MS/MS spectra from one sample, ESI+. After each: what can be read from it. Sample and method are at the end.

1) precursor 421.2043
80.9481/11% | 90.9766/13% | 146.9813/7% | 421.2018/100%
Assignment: Ion formula probably C17H34NaO10+. This ion alone may not settle the call. It comes off at 564 s.

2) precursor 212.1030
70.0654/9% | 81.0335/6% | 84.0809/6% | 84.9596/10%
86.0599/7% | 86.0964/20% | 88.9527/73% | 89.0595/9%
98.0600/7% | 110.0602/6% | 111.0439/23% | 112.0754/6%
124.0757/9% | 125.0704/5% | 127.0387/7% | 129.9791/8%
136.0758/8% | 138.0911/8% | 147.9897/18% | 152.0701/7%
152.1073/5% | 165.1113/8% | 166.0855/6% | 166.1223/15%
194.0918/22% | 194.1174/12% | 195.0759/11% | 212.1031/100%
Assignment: Ion formula probably C9H14N3O3+. This spectrum alone may not be enough to confirm it. It comes off at 431 s.

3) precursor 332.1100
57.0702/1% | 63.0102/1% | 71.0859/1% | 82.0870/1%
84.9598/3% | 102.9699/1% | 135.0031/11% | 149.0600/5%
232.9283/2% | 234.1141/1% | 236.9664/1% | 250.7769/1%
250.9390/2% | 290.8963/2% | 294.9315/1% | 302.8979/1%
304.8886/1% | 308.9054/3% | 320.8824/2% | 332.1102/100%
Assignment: Fragments with one fitting formula: 71.0859 C5H11+, 57.0702 C4H9+. It comes off at 147 s.

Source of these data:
Instrument: Q Exactive
Study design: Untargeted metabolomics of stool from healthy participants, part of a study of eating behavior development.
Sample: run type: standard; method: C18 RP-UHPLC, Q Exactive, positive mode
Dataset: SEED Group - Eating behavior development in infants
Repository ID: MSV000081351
